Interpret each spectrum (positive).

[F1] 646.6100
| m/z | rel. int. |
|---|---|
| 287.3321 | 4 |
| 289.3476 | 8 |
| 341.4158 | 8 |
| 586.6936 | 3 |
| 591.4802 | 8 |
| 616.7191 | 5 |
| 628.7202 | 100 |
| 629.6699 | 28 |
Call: Ion formula probably C42H80NO3+. This ion alone may not settle the call. Much of the strong signal is not assigned to this ion. Observed at 3744 s.

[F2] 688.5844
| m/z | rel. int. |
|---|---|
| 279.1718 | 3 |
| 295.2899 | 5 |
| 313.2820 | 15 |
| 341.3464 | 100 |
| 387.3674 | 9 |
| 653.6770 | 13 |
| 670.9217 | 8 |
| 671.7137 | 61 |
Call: Ion formula probably C43H78NO5+. This scan alone may not settle the call. Much of the strong signal is not assigned to this ion. Observed at 3746 s.

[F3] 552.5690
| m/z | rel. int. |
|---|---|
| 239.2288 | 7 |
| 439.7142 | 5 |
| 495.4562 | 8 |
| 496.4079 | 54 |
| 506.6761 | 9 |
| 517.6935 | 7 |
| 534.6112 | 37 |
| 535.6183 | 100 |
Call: Ion formula probably C36H74NO2+. This scan alone may not settle the call. Observed at 3748 s.

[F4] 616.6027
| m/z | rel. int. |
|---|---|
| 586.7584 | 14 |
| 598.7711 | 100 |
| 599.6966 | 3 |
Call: Composition C41H78NO2+; not identified further. This scan alone may not settle the call. Observed at 3759 s.

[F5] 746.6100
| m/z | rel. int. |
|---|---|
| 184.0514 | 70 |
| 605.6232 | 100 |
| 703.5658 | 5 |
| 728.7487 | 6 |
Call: Ranked ion formulas (unconfirmed): C42H85NO7P+ 0.14. Observed at 3761 s.

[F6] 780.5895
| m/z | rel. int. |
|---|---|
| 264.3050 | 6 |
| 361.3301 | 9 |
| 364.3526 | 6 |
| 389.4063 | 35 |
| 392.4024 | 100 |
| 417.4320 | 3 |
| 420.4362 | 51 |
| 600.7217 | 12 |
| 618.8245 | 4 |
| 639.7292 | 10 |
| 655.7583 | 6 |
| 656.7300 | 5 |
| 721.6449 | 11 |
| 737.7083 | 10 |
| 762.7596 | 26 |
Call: Ion formula probably C45H83NO7P+. Observed at 3766 s.

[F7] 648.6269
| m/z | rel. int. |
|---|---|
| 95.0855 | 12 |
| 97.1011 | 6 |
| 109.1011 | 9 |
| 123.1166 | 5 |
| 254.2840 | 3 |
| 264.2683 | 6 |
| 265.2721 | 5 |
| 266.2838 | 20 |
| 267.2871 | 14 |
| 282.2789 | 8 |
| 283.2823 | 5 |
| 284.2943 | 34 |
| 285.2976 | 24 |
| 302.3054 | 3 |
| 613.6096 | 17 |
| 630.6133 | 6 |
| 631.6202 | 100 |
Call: Ion C42H82NO3+, likely [M+H]+ of C42H81NO3; structure open. Observed at 3772 s.

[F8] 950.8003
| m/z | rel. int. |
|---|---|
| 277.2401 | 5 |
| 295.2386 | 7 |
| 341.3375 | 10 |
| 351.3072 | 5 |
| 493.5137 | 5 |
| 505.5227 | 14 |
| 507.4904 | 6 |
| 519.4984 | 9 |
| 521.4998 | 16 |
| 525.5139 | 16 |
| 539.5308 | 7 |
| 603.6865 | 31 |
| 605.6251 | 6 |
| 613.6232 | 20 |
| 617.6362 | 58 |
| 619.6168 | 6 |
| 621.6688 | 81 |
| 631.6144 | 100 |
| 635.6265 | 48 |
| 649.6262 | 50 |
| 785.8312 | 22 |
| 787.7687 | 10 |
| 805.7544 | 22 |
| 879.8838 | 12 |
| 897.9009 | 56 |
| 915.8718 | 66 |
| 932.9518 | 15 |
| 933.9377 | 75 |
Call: Composition C57H108NO9+; not identified further. This scan alone may not settle the call. Observed at 3776 s.

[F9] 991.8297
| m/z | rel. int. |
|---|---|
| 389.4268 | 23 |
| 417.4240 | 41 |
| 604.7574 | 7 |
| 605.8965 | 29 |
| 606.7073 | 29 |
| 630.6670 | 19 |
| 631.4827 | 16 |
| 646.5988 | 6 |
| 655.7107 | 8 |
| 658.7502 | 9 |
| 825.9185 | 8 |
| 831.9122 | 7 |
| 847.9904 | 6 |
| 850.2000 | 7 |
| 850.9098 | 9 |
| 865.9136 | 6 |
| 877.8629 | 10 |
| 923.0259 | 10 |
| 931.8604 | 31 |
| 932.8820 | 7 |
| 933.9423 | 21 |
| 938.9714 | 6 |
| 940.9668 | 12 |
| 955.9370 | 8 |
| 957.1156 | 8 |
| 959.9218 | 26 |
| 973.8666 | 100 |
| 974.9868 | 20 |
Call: Ion formula probably C59H111N2O9+. This ion alone may not settle the call. Observed at 3784 s.

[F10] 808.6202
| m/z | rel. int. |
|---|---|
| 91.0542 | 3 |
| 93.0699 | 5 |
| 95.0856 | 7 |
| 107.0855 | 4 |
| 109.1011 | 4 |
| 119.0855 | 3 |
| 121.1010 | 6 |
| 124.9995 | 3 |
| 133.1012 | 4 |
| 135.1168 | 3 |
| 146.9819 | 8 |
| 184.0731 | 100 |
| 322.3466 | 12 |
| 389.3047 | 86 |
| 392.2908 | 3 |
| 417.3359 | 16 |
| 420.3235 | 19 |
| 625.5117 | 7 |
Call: Small ions: 121.1010 C9H13+, 95.0856 C7H11+. Observed at 3789 s.

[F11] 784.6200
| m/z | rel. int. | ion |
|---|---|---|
| 184.0351 | 11 |  |
| 339.3771 | 3 |  |
| 364.3750 | 6 |  |
| 390.3025 | 100 | C24H40NO3+ |
| 392.3564 | 7 |  |
| 395.3907 | 25 | C26H51O2+ |
| 418.4297 | 7 |  |
| 421.3995 | 3 |  |
| 446.3633 | 23 | C28H48NO3+ |
| 643.6910 | 9 |  |
| 724.8698 | 4 |  |
| 725.6549 | 10 |  |
| 766.7124 | 26 |  |
Call: A weak lead: PE O-40:3, C45H86NO7P, [M+H]+. This scan alone may not settle the call. Confidence 0.70. Observed at 3791 s.

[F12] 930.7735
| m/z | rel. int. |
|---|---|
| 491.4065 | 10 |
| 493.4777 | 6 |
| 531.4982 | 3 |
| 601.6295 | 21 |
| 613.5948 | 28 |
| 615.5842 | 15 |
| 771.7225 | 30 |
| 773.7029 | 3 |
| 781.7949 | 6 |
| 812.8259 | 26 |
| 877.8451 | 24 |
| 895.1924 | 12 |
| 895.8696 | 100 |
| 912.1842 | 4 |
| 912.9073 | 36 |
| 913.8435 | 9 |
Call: Composition C57H104NO8+; not identified further. This scan alone may not settle the call. Much of the strong signal is not assigned to this ion. Observed at 3792 s.

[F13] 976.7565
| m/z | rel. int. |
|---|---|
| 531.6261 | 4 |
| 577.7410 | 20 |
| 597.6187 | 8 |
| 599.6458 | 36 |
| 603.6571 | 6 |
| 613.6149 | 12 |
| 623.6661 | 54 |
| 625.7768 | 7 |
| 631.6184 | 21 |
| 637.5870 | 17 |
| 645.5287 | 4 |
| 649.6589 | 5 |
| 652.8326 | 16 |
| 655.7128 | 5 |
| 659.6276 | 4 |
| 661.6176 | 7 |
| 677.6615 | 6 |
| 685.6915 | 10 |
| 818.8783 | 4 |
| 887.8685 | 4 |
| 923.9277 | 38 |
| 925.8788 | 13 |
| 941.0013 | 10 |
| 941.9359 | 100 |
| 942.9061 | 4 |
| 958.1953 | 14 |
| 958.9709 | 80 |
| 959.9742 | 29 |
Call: Ion formula probably C61H102NO8+. This scan alone may not settle the call. Observed at 3796 s.

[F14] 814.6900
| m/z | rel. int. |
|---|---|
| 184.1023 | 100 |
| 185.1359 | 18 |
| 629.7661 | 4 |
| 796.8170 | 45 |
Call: Ion formula probably C51H92NO6+. Much of the strong signal is not assigned to this ion. Observed at 3805 s.

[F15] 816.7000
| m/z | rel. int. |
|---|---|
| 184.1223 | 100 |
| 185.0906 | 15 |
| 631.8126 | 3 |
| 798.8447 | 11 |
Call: Ion formula probably C51H92NO6+. The selected precursor is its M+2 isotope peak. Observed at 3805 s.

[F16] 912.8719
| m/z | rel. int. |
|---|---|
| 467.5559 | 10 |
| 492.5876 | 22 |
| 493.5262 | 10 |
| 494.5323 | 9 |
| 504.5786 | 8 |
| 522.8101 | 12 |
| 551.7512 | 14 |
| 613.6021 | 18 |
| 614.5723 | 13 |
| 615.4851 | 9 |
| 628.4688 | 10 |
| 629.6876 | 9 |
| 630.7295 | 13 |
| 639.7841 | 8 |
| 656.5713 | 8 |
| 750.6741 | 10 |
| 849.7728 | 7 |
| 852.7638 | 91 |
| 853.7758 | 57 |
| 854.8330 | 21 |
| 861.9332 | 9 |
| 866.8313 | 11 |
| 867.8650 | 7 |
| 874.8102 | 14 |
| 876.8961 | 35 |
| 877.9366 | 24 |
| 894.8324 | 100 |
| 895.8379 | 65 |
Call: Mass differences fit HCl to 876.8961, C2H6O to 866.8313. Observed at 3809 s.

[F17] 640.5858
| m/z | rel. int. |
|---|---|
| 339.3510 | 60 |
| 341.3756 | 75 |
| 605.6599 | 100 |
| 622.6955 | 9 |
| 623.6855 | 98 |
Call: Ion formula probably C39H78NO5+. Much of the strong signal is not assigned to this ion. Observed at 3812 s.

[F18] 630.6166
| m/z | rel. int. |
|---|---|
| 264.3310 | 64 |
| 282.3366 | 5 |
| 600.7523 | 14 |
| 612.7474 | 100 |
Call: Composition C42H80NO2+; not identified further. This scan alone may not settle the call. Much of the strong signal is not assigned to this ion. Observed at 3815 s.

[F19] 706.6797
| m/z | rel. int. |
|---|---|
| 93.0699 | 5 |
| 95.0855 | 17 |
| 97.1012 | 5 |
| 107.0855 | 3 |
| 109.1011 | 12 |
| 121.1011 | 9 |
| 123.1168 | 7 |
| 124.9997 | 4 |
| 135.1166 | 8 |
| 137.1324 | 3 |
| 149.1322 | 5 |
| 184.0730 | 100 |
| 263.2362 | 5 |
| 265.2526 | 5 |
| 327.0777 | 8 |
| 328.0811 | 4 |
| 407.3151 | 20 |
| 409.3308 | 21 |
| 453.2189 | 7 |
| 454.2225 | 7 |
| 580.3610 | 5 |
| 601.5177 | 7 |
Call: Small ions: 135.1166 C10H15+, 123.1168 C9H15+, 121.1011 C9H13+, 109.1011 C8H13+, 97.1012 C7H13+, 95.0855 C7H11+. Observed at 3816 s.

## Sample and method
Source: Mus musculus; MERS coronavirus
Acquired on: LTQ Orbitrap Velos
Study design: Lipidomics of lungs from hDPP4 transgenic mice infected with mouse-adapted icMERS-CoV at two doses, compared with mock-infected controls, sampled on days 2, 4 and 7. The study is part of a multi-omics compendium of host responses to viral infection.
Run details: treatment: icMERS-CoV MA1 infection, 5x10^6 pfu; material: lung; dose: 5x10^6 pfu; method: lipidomics LC-MS/MS positive mode, LTQ Orbitrap Velos, HSS T3; time: day 4; strain: C57BL/6J-hDPP4
Dataset: Mouse lung lipidome response to an icMERS coronavirus MM001
